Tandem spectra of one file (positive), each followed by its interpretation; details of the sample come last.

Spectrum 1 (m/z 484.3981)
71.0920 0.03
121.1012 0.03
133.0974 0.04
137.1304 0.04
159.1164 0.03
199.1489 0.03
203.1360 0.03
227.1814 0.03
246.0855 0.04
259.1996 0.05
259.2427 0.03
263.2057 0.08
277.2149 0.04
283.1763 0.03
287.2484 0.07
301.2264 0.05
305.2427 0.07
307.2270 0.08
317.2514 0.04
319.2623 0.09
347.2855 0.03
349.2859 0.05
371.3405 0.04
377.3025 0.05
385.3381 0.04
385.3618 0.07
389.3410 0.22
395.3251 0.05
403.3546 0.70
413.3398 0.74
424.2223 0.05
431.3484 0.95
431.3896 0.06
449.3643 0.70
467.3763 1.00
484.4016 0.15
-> Best ion formula, uncertain: C28H54NO5+. Another ion of the same compound would help confirm this. It comes off at 59 s.

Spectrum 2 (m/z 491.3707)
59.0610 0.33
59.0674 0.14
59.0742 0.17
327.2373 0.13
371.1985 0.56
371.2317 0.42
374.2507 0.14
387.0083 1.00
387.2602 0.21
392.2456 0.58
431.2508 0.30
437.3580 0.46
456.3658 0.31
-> Best ion formula, uncertain: C30H51O5+. A better scan would help confirm this. It comes off at 60 s.

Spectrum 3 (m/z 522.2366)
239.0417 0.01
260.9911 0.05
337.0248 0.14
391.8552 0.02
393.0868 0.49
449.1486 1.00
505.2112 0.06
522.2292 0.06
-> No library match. Candidate ion formulas, none certain: C23H40NO10S+, score 0.34. It comes off at 60 s.

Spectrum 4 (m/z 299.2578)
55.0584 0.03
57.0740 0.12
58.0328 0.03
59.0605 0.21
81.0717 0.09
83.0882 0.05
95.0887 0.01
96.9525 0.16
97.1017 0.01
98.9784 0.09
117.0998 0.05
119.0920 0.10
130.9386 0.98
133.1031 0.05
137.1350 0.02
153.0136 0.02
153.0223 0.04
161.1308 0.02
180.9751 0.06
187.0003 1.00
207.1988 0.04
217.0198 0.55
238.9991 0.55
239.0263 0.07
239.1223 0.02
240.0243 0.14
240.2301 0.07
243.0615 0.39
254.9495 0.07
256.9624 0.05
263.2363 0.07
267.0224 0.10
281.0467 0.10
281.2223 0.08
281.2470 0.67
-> Best ion formula, uncertain: C18H35O3+. Much of the strong signal is not assigned to this ion. It comes off at 61 s.

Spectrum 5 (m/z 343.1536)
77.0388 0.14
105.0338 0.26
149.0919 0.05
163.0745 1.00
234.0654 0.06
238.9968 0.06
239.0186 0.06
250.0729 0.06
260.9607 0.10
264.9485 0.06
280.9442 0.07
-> The ion is C20H23O5+. A better scan would help confirm this. It comes off at 61 s.

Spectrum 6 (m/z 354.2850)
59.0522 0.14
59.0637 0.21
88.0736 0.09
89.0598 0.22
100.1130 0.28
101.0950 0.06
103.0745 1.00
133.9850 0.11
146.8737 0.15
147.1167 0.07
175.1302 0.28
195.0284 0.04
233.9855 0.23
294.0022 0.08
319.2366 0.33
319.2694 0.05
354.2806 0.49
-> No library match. Formula: undetermined. Small ions: 147.1167 C11H15+, 100.1130 C6H14N+, 89.0598 C4H9O2+. It comes off at 61 s.

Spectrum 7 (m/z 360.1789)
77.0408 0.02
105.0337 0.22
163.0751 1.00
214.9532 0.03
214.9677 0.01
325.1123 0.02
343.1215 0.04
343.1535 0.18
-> Tentatively Di(propylene glycol) dibenzoate, CC(COCC(C)OC(=O)c1ccccc1)OC(=O)c1ccccc1 or a related isomer (C20H22O5, [M+NH4]+). It comes off at 61 s.
Peak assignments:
  105.0337: C7H5O+
  163.0751: C10H11O2+
  343.1535: C20H23O5+
Ranked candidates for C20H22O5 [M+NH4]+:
  Di(propylene glycol) dibenzoate, CC(COCC(C)OC(=O)c1ccccc1)OC(=O)c1ccccc1 0.40
  3-(3-benzoyloxypropoxy)propyl benzoate, O=C(OCCCOCCCOC(=O)c1ccccc1)c1ccccc1 0.08
  2-(2-benzoyloxypropoxy)propyl benzoate, CC(COC(=O)c1ccccc1)OCC(C)OC(=O)c1ccccc1 0.04
  2-(1-benzoyloxypropan-2-yloxy)propyl benzoate, CC(COC(=O)c1ccccc1)OC(C)COC(=O)c1ccccc1 0.03
  other 0.45

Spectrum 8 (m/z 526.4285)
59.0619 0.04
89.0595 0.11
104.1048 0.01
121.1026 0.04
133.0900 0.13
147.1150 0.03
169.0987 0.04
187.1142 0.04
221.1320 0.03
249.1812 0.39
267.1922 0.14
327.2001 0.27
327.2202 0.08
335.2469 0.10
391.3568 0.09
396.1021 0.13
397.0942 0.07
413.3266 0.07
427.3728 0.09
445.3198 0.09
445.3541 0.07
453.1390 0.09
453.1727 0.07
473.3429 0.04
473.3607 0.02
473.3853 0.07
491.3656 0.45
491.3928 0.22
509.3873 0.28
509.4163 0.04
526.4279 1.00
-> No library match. Formula: undetermined. Precursor loses H2O + NH3 to 491.3928. Small ions: 121.1026 C9H13+, 89.0595 C4H9O2+. It comes off at 61 s.

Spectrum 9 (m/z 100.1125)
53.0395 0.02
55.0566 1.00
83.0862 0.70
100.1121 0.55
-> The ion is C6H14N+. It comes off at 63 s.

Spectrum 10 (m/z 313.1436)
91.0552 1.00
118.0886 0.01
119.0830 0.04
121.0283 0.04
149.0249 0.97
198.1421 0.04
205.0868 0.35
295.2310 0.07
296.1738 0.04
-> Likely Benzyl butyl phthalate, CCCCOC(=O)c1ccccc1C(=O)OCc1ccccc1 or a close isomer (C19H20O4, [M+H]+). Class: Benzene and substituted derivatives. It comes off at 66 s.
Peak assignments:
  91.0552: C7H7+
  121.0283: C7H5O2+
  205.0868: C12H13O3+
Ranked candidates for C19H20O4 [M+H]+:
  Benzyl butyl phthalate, CCCCOC(=O)c1ccccc1C(=O)OCc1ccccc1 0.46
  other 0.54

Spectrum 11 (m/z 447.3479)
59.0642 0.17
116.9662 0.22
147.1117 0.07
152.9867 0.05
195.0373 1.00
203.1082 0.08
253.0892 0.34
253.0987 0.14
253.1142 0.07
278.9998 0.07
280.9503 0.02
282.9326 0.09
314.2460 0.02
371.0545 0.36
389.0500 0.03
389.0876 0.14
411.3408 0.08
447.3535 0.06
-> Best ion formula, uncertain: C28H47O4+. A better scan would help confirm this. Much of the strong signal is not assigned to this ion. It comes off at 67 s.

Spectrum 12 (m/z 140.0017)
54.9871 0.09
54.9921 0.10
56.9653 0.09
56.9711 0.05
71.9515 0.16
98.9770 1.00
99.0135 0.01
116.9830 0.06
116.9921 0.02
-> Reads as inorganic or metal-containing ion. It comes off at 68 s.

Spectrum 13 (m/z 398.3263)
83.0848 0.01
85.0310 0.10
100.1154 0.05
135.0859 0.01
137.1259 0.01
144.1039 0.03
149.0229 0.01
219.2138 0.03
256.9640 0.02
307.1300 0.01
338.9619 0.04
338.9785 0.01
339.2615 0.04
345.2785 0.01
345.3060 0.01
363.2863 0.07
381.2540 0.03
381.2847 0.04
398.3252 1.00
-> The ion is C23H44NO4+. It comes off at 69 s.

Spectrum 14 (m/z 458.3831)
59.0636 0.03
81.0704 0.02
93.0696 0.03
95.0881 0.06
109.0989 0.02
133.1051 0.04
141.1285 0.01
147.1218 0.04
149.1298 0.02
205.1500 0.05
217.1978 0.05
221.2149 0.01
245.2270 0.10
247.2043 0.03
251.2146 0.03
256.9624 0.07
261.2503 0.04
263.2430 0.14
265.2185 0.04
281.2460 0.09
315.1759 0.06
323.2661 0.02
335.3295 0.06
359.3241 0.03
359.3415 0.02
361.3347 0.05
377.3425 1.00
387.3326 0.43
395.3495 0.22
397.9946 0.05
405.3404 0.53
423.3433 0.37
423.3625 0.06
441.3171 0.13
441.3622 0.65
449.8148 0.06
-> Best ion formula, uncertain: C26H52NO5+. A better scan would help confirm this. It comes off at 70 s.

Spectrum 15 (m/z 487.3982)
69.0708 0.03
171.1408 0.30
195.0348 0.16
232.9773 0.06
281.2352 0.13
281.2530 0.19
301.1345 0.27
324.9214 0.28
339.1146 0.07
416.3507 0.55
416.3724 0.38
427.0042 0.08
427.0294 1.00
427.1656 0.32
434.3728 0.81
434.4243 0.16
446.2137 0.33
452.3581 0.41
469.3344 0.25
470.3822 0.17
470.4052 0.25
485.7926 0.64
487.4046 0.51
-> Best ion formula, uncertain: C28H55O6+. A better scan would help confirm this. It comes off at 70 s.

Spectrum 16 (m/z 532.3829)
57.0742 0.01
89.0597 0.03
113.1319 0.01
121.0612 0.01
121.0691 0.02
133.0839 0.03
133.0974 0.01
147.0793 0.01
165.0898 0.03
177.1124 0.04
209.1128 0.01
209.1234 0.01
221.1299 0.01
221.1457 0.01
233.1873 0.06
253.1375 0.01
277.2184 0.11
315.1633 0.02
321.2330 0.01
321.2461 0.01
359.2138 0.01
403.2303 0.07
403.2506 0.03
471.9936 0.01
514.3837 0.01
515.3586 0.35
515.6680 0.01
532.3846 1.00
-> [M+NH4]+ of C28H50O8; best candidate, uncertain: CC(C)(C)CC(C)(C)c1ccc(OCCOCCOCCOCCOCCOCCOCCO)cc1. Class: Benzene and substituted derivatives. A better scan would help confirm this. It comes off at 70 s.
Peak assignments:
  277.2184: C18H29O2+
  515.3586: C28H51O8+
  532.3846: C28H54NO8+ (precursor)
Ranked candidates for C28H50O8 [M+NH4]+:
  CC(C)(C)CC(C)(C)c1ccc(OCCOCCOCCOCCOCCOCCOCCO)cc1 0.67
  CCCCCC(C)(C)c1ccc(OCCOCCOCCOCCOCCOCCOCCO)cc1 0.04
  other 0.29

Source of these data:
Sample origin: Homo sapiens
Method: positive mode QTOF
Material: fasted plasma
Clinical group: healthy control
Dataset: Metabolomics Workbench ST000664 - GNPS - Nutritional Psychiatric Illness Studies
